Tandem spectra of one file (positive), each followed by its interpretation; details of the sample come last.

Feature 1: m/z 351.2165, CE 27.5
351.218 (42) <C20H31O5+ precursor> | 181.050 (1000) <C9H9O4+> | 155.070 (94) <C8H11O3+> | 95.086 (49) <C7H11+> | 81.071 (43) <C6H9+> | 71.086 (57) <C5H11+>
Result: Ion C20H31O5+, likely [M+H]+ of C20H30O5; structure open.

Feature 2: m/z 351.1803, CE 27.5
289.216 (1000) | 181.050 (457) <C9H9O4+> | 165.128 (753) <C11H17O+> | 109.065 (856) <C7H9O+> | 95.086 (420) <C7H11+> | 93.071 (335) <C7H9+> | 81.071 (420) <C6H9+> | 79.055 (241) <C6H7+> | 69.071 (247) <C5H9+> | 67.055 (345) <C5H7+>
Result: Tentative composition C19H27O6+.

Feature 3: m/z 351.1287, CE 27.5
215.055 (403) <C9H11O6+> | 141.018 (591) <C6H5O4+> | 103.039 (790) <C4H7O3+> | 97.029 (459) <C5H5O2+> | 85.029 (1000) <C4H5O2+> | 83.050 (421) <C5H7O+> | 73.066 (889) <C4H9O+> | 73.029 (378) <C3H5O2+> | 69.034 (381) <C4H5O+> | 57.034 (794) <C3H5O+>
Result: Ion C14H23O10+, likely [M+H]+ of C14H22O10; structure open.

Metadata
Study organism: Syzygium hancei
MS platform: Q Exactive
Project: Reference metabolome of Syzygium hancei, several tissues, redundant spectra removed
